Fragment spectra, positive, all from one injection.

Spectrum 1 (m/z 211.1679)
• m=211.1676;h=100.0 <C13H23O2+ precursor>
• m=193.1577;h=12.0 <C13H21O+>
• m=165.1628;h=26.6 <C12H21+>
• m=137.0953;h=12.2 <C9H13O+>
• m=127.0746;h=47.3 <C7H11O2+>
• m=123.1160;h=25.3 <C9H15+>
• m=123.0796;h=21.8 <C8H11O+>
• m=109.1005;h=58.5 <C8H13+>
• m=109.0642;h=18.4 <C7H9O+>
• m=98.9836;h=100.0
• m=97.1006;h=13.3 <C7H13+>
• m=95.0850;h=48.6 <C7H11+>
• m=83.0852;h=17.8 <C6H11+>
• m=81.0696;h=26.5 <C6H9+>
ID: Ion C13H23O2+, likely [M+H]+ of C13H22O2; structure open. Confidence 0.96. Observed at 599 s.

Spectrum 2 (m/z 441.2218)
• m=441.2205;h=100.0 <C24H34NaO6+ precursor>
• m=315.1183;h=32.8 <C16H20NaO5+>
• m=189.0146;h=8.5 <C8H6NaO4+>
• m=167.1033;h=28.3 <C8H16NaO2+>
• m=133.1003;h=6.0 <C10H13+>
• m=123.1160;h=7.6 <C9H15+>
• m=121.1004;h=7.1 <C9H13+>
• m=109.1005;h=11.5 <C8H13+>
• m=107.0848;h=9.8 <C8H11+>
• m=95.0849;h=11.5 <C7H11+>
• m=93.0693;h=5.9 <C7H9+>
• m=89.0592;h=7.9
• m=83.0851;h=6.8 <C6H11+>
• m=81.0695;h=10.6 <C6H9+>
ID: Best ion formula, uncertain: C24H34NaO6+. Confidence 0.63. Observed at 607 s.
Candidates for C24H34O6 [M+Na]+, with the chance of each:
- dioctanoyl benzene-1,2-dicarboxylate, CCCCCCCC(=O)OC(=O)c1ccccc1C(=O)OC(=O)CCCCCCC, p=19%
- bis(2-ethyl-5-oxohexyl) benzene-1,2-dicarboxylate, CCC(CCC(C)=O)COC(=O)c1ccccc1C(=O)OCC(CC)CCC(C)=O, p=6%
- bis(2-ethylhexanoyl) benzene-1,2-dicarboxylate, CCCCC(CC)C(=O)OC(=O)c1ccccc1C(=O)OC(=O)C(CC)CCCC, p=3%
- none of these, p=72%

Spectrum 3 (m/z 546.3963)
• m=379.2820;h=2.8
• m=335.2560;h=3.6
• m=253.1419;h=5.1 <C14H21O4+>
• m=247.2041;h=3.1
• m=221.1369;h=3.3
• m=209.1159;h=9.5 <C12H17O3+>
• m=177.1110;h=22.4
• m=147.0795;h=5.8 <C10H11O+>
• m=133.0850;h=95.8
• m=131.0694;h=2.9
• m=121.0639;h=3.2
• m=89.0592;h=100.0
• m=87.0436;h=5.9 <C4H7O2+>
• m=85.1007;h=6.7 <C6H13+>
ID: [M+NH4]+ of C29H52O8; a weak lead is CCCCCCCCCc1ccc(OCCOCCOCCOCCOCCOCCOCCO)cc1 or something close to it. Confidence 0.51. Observed at 609 s.
Candidates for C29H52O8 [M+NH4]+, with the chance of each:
- CCCCCCC(C)(C)c1ccc(OCCOCCOCCOCCOCCOCCOCCO)cc1, p=18%
- CCCCCCCCCc1ccc(OCCOCCOCCOCCOCCOCCOCCO)cc1, p=17%
- none of these, p=65%

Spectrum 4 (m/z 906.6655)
• m=447.3436;h=3.0
• m=291.2150;h=3.6
• m=233.1731;h=16.8 <C12H25O4+>
• m=175.1317;h=41.9 <C9H19O3+>
• m=159.1369;h=3.8
• m=157.1213;h=5.4 <C9H17O2+>
• m=117.0902;h=100.0 <C6H13O2+>
• m=115.0746;h=32.9 <C6H11O2+>
• m=101.0957;h=8.0 <C6H13O+>
• m=99.0798;h=11.1 <C6H11O+>
• m=97.0643;h=5.1 <C6H9O+>
• m=87.0436;h=6.5 <C4H7O2+>
• m=83.0853;h=1.8
• m=81.0695;h=2.2
ID: [M+NH4]+ of C45H92O16, probably CC(O)COC(C)COC(C)COC(C)COC(C)COC(C)COC(C)COC(C)COC(C)COC(C)COC(C)COC(C)COC(C)COC(C)COC(C)CO. Likely class: Organooxygen compounds. Confidence 0.77. Observed at 623 s.
Candidates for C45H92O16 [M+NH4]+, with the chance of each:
- CC(O)COC(C)COC(C)COC(C)COC(C)COC(C)COC(C)COC(C)COC(C)COC(C)COC(C)COC(C)COC(C)COC(C)COC(C)CO, p=77%
- none of these, p=23%

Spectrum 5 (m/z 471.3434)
• m=471.3418;h=100.0 <C30H47O4+ precursor>
• m=453.3422;h=10.6
• m=275.1622;h=68.1 <C17H23O3+>
• m=151.0744;h=9.7 <C9H11O2+>
• m=135.1158;h=9.3 <C10H15+>
• m=123.1158;h=10.2 <C9H15+>
• m=121.1003;h=9.6 <C9H13+>
• m=121.0638;h=11.2 <C8H9O+>
• m=109.1004;h=17.1 <C8H13+>
• m=107.0848;h=12.6 <C8H11+>
• m=97.1005;h=14.7 <C7H13+>
• m=95.0849;h=14.8 <C7H11+>
• m=83.0851;h=13.0 <C6H11+>
• m=81.0695;h=10.6 <C6H9+>
ID: Ion C30H47O4+, likely [M+H]+ of C30H46O4; structure open. Confidence 0.89. Observed at 623 s.

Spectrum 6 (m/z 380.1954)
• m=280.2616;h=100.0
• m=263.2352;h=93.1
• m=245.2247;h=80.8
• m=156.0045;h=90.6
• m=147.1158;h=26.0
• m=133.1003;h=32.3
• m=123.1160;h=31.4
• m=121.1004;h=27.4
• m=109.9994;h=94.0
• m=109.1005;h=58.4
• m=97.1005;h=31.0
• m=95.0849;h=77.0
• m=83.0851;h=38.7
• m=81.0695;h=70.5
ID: Low-mass fragments fit 147.1158 C11H15+, 133.1003 C10H13+, 123.1160 C9H15+, 121.1004 C9H13+, 109.1005 C8H13+, 97.1005 C7H13+, 95.0849 C7H11+, 83.0851 C6H11+, 81.0695 C6H9+. No formula scored well. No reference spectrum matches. Observed at 623 s.

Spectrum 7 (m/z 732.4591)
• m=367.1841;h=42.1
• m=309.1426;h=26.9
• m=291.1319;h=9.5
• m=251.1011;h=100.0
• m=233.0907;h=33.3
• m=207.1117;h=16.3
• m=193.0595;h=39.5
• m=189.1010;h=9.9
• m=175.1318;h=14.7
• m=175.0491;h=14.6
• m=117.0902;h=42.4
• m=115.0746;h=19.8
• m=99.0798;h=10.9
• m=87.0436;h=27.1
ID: Candidate ion formulas, none certain: C36H66N3O12+ (95% of fragment height). Under C36H66N3O12+: peaks explained: 367.1841 C18H27N2O6+, 309.1426 C15H21N2O5+, 291.1319 C15H19N2O4+, 251.1011 C12H15N2O4+, 233.0907 C12H13N2O3+, 207.1117 C11H15N2O2+, 193.0595 C9H9N2O3+, 189.1010 C11H13N2O+, 175.1318 C9H19O3+, 175.0491 C9H7N2O2+, 117.0902 C6H13O2+, 115.0746 C6H11O2+, 99.0798 C6H11O+, 87.0436 C4H7O2+. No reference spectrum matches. Observed at 624 s.

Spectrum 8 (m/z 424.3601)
• m=383.2018;h=62.4
• m=327.1395;h=5.0
• m=239.1474;h=94.4 <C10H23O6+>
• m=195.1214;h=5.6 <C8H19O5+>
• m=177.1111;h=12.9
• m=156.9887;h=24.4
• m=151.0955;h=7.3 <C6H15O4+>
• m=149.0224;h=14.3
• m=133.0851;h=74.7
• m=110.9834;h=19.0
• m=109.1004;h=5.0 <C8H13+>
• m=89.0592;h=100.0
• m=85.1007;h=7.3 <C6H13+>
• m=81.0695;h=4.1 <C6H9+>
ID: Likely Laureth-5, CCCCCCCCCCCCOCCOCCOCCOCCOCCO or a close isomer (C22H46O6, [M+NH4]+). Likely class: Organooxygen compounds. Confidence 0.80. Observed at 629 s.
Candidates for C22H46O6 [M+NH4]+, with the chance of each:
- Laureth-5, CCCCCCCCCCCCOCCOCCOCCOCCOCCO, p=46%
- CCCCCCC(C)CCCCOCCOCCOCCOCCOCCO, p=3%
- none of these, p=51%

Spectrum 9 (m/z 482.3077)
• m=464.2939;h=67.2
• m=446.2865;h=46.4 <C26H40NO5+>
• m=343.2615;h=39.9 <C23H35O2+>
• m=161.1315;h=49.1 <C12H17+>
• m=149.0951;h=41.5 <C10H13O+>
• m=149.0223;h=43.1 <C8H5O3+>
• m=143.0694;h=100.0 <C7H11O3+>
• m=135.1159;h=56.7 <C10H15+>
• m=121.1003;h=53.2 <C9H13+>
• m=109.1005;h=51.8 <C8H13+>
• m=107.0848;h=46.4 <C8H11+>
• m=95.0850;h=61.9 <C7H11+>
• m=93.0694;h=43.4 <C7H9+>
• m=81.0695;h=62.6 <C6H9+>
ID: Best ion formula, uncertain: C26H44NO7+. Confidence 0.79. Observed at 629 s.

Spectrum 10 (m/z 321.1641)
• m=303.2300;h=6.6
• m=275.2344;h=2.5
• m=209.0925;h=2.9
• m=156.1373;h=100.0 <C9H18NO+>
• m=149.0224;h=8.6 <C8H5O3+>
• m=123.1160;h=2.8
• m=121.1004;h=3.2
• m=111.1161;h=9.4 <C8H15+>
• m=109.1004;h=9.0 <C8H13+>
• m=107.0847;h=3.0
• m=100.0750;h=57.5 <C5H10NO+>
• m=98.9835;h=14.1
• m=95.0849;h=4.7 <C7H11+>
• m=81.0695;h=3.1
ID: Best ion formula, uncertain: C13H25N2O7+. The call may need more than this one scan. Confidence 0.60. Observed at 631 s.

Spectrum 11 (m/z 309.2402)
• m=291.2307;h=17.4 <C19H31O2+>
• m=207.1366;h=26.4 <C13H19O2+>
• m=196.9923;h=27.5
• m=153.0900;h=100.0 <C9H13O2+>
• m=150.9872;h=72.7
• m=147.1158;h=64.1 <C11H15+>
• m=135.0795;h=56.6 <C9H11O+>
• m=123.1160;h=16.9 <C9H15+>
• m=109.1004;h=23.0 <C8H13+>
• m=107.0847;h=27.1 <C8H11+>
• m=95.0849;h=16.0 <C7H11+>
• m=93.0693;h=50.3 <C7H9+>
• m=83.0851;h=64.4 <C6H11+>
• m=81.0695;h=18.4 <C6H9+>
ID: Ion C19H33O3+, likely [M+H]+ of C19H32O3; structure open. Confidence 0.84. Observed at 634 s.

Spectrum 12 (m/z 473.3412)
• m=473.3423;h=100.0 <C24H50NaO7+ precursor>
• m=441.2213;h=28.0
• m=331.2221;h=3.7
• m=329.0974;h=5.0
• m=133.1003;h=3.5 <C10H13+>
• m=123.1158;h=3.3 <C9H15+>
• m=121.1002;h=3.5 <C9H13+>
• m=119.0848;h=3.2 <C9H11+>
• m=109.1005;h=5.5 <C8H13+>
• m=107.0848;h=5.4 <C8H11+>
• m=97.1004;h=3.3 <C7H13+>
• m=95.0848;h=5.9 <C7H11+>
• m=83.0851;h=5.3 <C6H11+>
• m=81.0695;h=4.7 <C6H9+>
ID: Ion C24H50NaO7+, likely [M+Na]+ of C24H50O7; structure open. Likely class: Organooxygen compounds. This ion alone may not settle the call. Confidence 0.77. Observed at 644 s.

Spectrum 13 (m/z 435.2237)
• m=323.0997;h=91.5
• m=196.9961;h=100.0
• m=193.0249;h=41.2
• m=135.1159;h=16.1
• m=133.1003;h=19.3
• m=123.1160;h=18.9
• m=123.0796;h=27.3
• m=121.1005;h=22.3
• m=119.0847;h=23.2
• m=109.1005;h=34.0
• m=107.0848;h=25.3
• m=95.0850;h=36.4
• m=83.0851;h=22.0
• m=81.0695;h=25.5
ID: Low-mass fragments fit 135.1159 C10H15+, 133.1003 C10H13+, 123.1160 C9H15+, 123.0796 C8H11O+, 121.1005 C9H13+, 119.0847 C9H11+, 109.1005 C8H13+, 107.0848 C8H11+, 95.0850 C7H11+, 83.0851 C6H11+, 81.0695 C6H9+. No formula scored well. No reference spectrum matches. Observed at 644 s.

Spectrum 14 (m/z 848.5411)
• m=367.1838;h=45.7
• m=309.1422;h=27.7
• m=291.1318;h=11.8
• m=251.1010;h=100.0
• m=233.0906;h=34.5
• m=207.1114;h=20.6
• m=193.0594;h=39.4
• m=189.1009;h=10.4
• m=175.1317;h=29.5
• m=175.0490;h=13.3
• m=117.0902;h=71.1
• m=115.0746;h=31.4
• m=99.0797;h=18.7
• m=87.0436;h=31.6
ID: Low-mass fragments fit 117.0902 C6H13O2+, 115.0746 C6H11O2+, 99.0797 C6H11O+, 87.0436 C4H7O2+. No formula scored well. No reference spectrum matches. Observed at 646 s.

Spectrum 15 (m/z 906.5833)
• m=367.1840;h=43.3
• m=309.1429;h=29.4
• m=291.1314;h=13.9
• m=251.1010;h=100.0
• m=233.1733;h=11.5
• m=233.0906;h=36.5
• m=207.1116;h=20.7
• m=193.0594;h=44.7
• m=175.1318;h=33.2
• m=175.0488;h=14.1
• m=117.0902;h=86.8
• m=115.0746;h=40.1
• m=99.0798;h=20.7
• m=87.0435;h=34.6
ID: Low-mass fragments fit 117.0902 C6H13O2+, 115.0746 C6H11O2+, 99.0798 C6H11O+, 87.0435 C4H7O2+. No formula scored well. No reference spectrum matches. Observed at 655 s.

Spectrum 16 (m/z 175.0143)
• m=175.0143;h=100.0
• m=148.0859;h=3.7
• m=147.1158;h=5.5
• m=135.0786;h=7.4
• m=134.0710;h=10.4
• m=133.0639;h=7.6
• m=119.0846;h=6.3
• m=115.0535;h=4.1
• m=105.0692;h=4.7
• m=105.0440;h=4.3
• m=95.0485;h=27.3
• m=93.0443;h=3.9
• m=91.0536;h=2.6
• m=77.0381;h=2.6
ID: [M+H]+ of C6H7O4P; a weak lead is Phenylphosphoric acid, O=P(O)(O)Oc1ccccc1 or something close to it. Observed at 660 s.

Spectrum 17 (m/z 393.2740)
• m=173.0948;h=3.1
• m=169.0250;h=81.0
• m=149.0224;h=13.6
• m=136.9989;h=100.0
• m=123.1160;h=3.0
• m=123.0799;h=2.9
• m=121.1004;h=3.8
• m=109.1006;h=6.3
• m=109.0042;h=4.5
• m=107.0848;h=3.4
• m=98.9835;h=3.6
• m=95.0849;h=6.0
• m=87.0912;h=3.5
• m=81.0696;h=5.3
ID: Low-mass fragments fit 109.1006 C8H13+, 95.0849 C7H11+, 81.0696 C6H9+. Candidate ion formulas, none certain: C20H42O5P+ (93% of fragment height). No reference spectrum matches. Observed at 662 s.

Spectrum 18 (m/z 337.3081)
• m=337.3086;h=28.0 <C22H41O2+ precursor>
• m=151.1474;h=3.1
• m=141.1265;h=8.6 <C9H17O+>
• m=137.1316;h=31.8 <C10H17+>
• m=127.1110;h=69.6 <C8H15O+>
• m=123.1159;h=3.6
• m=112.9991;h=100.0
• m=109.1006;h=11.7 <C8H13+>
• m=98.9836;h=11.0
• m=97.1006;h=20.3 <C7H13+>
• m=95.0850;h=7.8 <C7H11+>
• m=85.0644;h=35.9 <C5H9O+>
• m=83.0851;h=4.2 <C6H11+>
• m=81.0695;h=4.2 <C6H9+>
ID: The ion is C22H41O2+. Confidence 0.93. Observed at 670 s.

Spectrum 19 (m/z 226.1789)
• m=226.1792;h=56.5 <C13H24NO2+ precursor>
• m=209.1527;h=31.6 <C13H21O2+>
• m=184.9843;h=31.8
• m=173.1314;h=100.0 <C13H17+>
• m=163.1472;h=36.7 <C12H19+>
• m=161.9686;h=93.5
• m=131.0846;h=56.4 <C10H11+>
• m=117.9789;h=55.5
• m=116.9712;h=32.4
• m=114.9552;h=31.6
• m=107.0848;h=64.6 <C8H11+>
• m=95.0849;h=90.4 <C7H11+>
• m=93.0693;h=37.9 <C7H9+>
• m=81.0696;h=83.9 <C6H9+>
ID: Ion C13H24NO2+, likely [M+H]+ of C13H23NO2; structure open. Confidence 0.74. Observed at 674 s.

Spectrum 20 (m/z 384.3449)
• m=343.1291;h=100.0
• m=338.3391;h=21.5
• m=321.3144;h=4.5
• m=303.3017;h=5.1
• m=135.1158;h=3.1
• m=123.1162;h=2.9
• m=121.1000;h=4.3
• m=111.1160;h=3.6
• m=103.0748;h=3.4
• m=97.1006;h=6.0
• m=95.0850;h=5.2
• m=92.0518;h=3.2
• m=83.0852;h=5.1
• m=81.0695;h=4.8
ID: Best ion formula, uncertain: C23H46NO3+. The call may need more than this one scan. Much of the strong signal is not assigned to this ion. Observed at 677 s.

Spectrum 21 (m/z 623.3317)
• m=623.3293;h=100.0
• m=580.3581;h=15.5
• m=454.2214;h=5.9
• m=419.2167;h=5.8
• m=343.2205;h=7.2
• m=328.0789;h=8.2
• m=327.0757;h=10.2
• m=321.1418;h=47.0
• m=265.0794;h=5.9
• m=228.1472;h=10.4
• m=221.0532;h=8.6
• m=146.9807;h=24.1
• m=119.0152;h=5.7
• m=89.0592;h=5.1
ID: Low-mass fragments fit 89.0592 C4H9O2+. No formula scored well. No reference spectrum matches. Observed at 680 s.

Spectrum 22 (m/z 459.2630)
• m=459.2564;h=9.3
• m=403.2008;h=100.0 <C23H32O4P+>
• m=347.1384;h=49.9 <C19H24O4P+>
• m=347.0906;h=1.5
• m=291.0763;h=56.9 <C15H16O4P+>
• m=263.0451;h=1.8
• m=197.0349;h=1.4
• m=147.1159;h=1.5
• m=135.1160;h=1.6
• m=123.1160;h=1.6
• m=121.1003;h=1.4
• m=109.1003;h=2.6
• m=95.0849;h=2.2
• m=81.0694;h=2.0
ID: Best ion formula, uncertain: C27H40O4P+. Confidence 0.54. Observed at 680 s.

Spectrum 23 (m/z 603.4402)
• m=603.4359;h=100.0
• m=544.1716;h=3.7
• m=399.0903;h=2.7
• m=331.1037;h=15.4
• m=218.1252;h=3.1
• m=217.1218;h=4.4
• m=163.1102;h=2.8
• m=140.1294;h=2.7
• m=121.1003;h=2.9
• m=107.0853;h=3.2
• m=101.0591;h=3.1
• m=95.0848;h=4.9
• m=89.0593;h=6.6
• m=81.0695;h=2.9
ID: Low-mass fragments fit 163.1102 C11H15O+, 121.1003 C9H13+, 101.0591 C5H9O2+, 95.0848 C7H11+, 89.0593 C4H9O2+, 81.0695 C6H9+. Commonly read as 89.0593 (polyethylene glycol unit), though other structures fit. No formula scored well. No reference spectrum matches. Observed at 683 s.

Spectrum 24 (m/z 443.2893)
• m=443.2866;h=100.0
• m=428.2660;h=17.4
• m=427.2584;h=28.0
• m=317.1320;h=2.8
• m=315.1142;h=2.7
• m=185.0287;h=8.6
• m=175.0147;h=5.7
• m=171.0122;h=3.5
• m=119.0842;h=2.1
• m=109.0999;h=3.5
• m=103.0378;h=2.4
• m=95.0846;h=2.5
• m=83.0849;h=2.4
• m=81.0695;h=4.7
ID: Low-mass fragments fit 95.0846 C7H11+, 83.0849 C6H11+, 81.0695 C6H9+. No formula scored well. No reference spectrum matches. Observed at 691 s.

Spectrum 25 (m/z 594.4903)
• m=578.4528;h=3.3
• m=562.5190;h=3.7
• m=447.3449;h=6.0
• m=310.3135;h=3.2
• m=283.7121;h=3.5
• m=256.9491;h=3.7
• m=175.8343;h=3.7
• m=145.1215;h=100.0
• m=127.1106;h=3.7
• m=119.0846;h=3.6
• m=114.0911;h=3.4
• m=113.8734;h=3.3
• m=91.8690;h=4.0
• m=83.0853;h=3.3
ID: Low-mass fragments fit 145.1215 C8H17O2+. Candidate ion formulas, none certain: C32H68NO8+ (48% of fragment height). The first would be C32H64O8 as [M+NH4]+. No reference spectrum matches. Observed at 693 s.

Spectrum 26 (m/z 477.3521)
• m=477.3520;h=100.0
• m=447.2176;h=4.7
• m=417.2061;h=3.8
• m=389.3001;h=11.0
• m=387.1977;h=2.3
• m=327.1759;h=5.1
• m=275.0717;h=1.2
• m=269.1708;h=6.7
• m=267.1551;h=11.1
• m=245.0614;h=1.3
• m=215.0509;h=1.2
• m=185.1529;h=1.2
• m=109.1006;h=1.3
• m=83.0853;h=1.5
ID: Low-mass fragments fit 109.1006 C8H13+, 83.0853 C6H11+. No formula scored well. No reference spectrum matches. Observed at 697 s.

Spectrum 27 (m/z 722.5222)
• m=705.4965;h=100.0 <C45H70O4P+>
• m=701.4058;h=2.1
• m=600.9677;h=2.1
• m=579.3558;h=46.3 <C36H52O4P+>
• m=513.9196;h=2.0
• m=453.2155;h=33.3 <C27H34O4P+>
• m=327.0760;h=58.3 <C18H16O4P+>
• m=251.0443;h=4.1 <C12H12O4P+>
• m=166.1845;h=1.8
• m=95.0848;h=1.9
• m=85.1007;h=14.7 <C6H13+>
ID: Best ion formula, uncertain: C45H73NO4P+. Confidence 0.51. Observed at 713 s.
Candidates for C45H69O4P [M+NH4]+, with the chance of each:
- tris(4-nonylphenyl) phosphate, CCCCCCCCCc1ccc(OP(=O)(Oc2ccc(CCCCCCCCC)cc2)Oc2ccc(CCCCCCCCC)cc2)cc1, p=20%
- tris(2-nonylphenyl) phosphate, CCCCCCCCCc1ccccc1OP(=O)(Oc1ccccc1CCCCCCCCC)Oc1ccccc1CCCCCCCCC, p=5%
- (3-nonylphenyl) bis(4-nonylphenyl) phosphate, CCCCCCCCCc1ccc(OP(=O)(Oc2ccc(CCCCCCCCC)cc2)Oc2cccc(CCCCCCCCC)c2)cc1, p=3%
- CC(C)CCCCCCc1ccc(OP(=O)(Oc2ccc(CCCCCCC(C)C)cc2)Oc2ccc(CCCCCCC(C)C)cc2)cc1 (in silico), p=3%
- none of these, p=69%

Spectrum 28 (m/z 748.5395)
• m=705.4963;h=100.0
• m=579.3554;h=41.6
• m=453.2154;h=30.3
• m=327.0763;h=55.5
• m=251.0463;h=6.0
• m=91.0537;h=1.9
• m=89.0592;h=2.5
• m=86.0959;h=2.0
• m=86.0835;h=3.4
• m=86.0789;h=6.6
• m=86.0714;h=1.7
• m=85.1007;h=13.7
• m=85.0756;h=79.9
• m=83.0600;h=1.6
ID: Low-mass fragments fit 85.1007 C6H13+, 85.0756 C4H9N2+. No formula scored well. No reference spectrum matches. Observed at 719 s.

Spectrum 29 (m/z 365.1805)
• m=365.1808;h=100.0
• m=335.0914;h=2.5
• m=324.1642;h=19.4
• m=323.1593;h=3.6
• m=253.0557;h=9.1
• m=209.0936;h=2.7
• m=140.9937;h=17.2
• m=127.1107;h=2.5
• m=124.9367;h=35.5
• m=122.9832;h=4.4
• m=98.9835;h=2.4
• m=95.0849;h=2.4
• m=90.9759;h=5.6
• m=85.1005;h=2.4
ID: Low-mass fragments fit 127.1107 C8H15O+, 95.0849 C7H11+, 85.1005 C6H13+. No formula scored well. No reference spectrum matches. Observed at 728 s.

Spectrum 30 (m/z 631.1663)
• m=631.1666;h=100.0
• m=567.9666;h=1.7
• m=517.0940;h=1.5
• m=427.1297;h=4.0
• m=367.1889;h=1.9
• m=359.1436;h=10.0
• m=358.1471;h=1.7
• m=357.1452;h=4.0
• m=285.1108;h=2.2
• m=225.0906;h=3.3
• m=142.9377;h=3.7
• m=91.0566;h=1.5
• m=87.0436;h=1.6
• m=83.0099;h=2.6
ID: Low-mass fragments fit 87.0436 C4H7O2+. No formula scored well. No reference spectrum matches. Observed at 779 s.

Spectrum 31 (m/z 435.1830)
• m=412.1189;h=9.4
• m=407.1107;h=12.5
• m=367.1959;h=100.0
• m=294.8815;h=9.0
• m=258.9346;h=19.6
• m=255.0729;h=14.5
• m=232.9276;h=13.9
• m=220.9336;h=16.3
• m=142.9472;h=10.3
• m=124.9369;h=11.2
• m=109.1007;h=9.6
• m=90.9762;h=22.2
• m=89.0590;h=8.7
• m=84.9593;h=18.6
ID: Low-mass fragments fit 109.1007 C8H13+, 89.0590 C4H9O2+. No formula scored well. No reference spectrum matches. Observed at 786 s.

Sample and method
Source given for the study: environmental samples
Mass spectrometer: Q Exactive
This injection: material: sea spray aerosol; setting: BEAST 2018 mesocosm experiment; time: time point B; bloom: 2
Study: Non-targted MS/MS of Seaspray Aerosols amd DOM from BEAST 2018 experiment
Tags: DOM, Seaspray, Aerosol
MassIVE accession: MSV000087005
